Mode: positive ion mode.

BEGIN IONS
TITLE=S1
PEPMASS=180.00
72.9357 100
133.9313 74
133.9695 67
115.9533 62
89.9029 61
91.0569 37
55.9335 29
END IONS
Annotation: Likely inorganic or metal-containing ion. Retention 1.6 min.

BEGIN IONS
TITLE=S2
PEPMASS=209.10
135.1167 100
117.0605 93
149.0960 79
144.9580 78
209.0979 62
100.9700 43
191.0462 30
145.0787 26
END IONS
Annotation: Likely inorganic or metal-containing ion. A better scan would help confirm this. Retention 1.6 min.

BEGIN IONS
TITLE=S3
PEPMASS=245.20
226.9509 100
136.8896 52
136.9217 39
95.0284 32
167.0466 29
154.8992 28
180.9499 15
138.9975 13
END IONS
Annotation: Likely inorganic or metal-containing ion. A better scan would help confirm this. Retention 1.6 min.

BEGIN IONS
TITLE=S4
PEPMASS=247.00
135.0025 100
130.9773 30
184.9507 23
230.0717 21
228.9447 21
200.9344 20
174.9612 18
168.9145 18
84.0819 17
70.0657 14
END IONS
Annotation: Likely inorganic or metal-containing ion. A better scan would help confirm this. Retention 1.6 min.

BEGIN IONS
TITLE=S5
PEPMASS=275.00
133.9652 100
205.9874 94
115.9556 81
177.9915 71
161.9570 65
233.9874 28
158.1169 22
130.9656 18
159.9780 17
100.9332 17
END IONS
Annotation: Likely inorganic or metal-containing ion. Retention 1.6 min.

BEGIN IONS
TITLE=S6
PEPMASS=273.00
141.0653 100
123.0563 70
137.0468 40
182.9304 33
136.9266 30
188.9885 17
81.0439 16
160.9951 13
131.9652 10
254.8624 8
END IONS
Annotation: Likely inorganic or metal-containing ion. A better scan would help confirm this. Retention 1.6 min.

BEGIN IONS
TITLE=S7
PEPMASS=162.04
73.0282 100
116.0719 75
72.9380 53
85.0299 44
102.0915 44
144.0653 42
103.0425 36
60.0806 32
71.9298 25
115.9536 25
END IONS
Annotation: Small ions: 73.0282 C3H5O2+. Retention 1.6 min.

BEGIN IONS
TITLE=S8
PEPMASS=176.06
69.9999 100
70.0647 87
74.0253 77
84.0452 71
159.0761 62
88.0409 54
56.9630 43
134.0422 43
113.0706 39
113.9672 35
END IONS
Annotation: Likely inorganic or metal-containing ion. A better scan would help confirm this. Retention 1.6 min.

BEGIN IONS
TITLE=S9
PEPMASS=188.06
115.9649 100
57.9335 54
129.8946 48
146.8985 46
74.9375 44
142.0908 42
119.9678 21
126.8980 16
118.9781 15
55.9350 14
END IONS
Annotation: Likely inorganic or metal-containing ion. Retention 1.6 min.

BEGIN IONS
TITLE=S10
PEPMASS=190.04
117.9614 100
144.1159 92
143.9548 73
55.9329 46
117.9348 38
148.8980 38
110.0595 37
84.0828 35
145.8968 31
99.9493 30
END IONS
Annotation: Likely inorganic or metal-containing ion. A better scan would help confirm this. Retention 1.6 min.

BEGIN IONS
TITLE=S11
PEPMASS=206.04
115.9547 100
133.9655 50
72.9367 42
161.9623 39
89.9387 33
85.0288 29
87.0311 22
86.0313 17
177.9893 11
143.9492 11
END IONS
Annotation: Likely inorganic or metal-containing ion. Retention 1.7 min.

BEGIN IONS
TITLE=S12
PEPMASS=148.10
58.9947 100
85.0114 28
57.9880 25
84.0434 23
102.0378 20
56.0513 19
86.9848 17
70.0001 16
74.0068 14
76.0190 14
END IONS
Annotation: Likely inorganic or metal-containing ion. A better scan would help confirm this. Retention 1.7 min.

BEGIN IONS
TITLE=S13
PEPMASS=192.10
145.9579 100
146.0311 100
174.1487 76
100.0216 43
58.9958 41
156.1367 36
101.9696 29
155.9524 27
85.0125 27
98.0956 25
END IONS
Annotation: Likely inorganic or metal-containing ion. A better scan would help confirm this. Retention 1.7 min.

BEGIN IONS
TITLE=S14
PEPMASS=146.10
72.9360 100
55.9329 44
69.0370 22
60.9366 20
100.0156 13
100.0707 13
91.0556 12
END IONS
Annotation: Likely inorganic or metal-containing ion. A better scan would help confirm this. Retention 1.7 min.

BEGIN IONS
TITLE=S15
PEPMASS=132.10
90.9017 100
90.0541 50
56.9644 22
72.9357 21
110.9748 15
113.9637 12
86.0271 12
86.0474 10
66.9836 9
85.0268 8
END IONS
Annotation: No confident match or formula. Retention 1.7 min.

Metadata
Sample origin: Mus musculus
Instrument: ABI Sciex 5600 TripleTOF
Preparation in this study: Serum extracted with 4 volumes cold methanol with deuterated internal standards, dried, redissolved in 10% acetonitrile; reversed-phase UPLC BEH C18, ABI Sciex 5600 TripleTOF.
Treatment: none (chow diet)
Material: serum
Genotype: Ahr knockout (Ahr-/-)
This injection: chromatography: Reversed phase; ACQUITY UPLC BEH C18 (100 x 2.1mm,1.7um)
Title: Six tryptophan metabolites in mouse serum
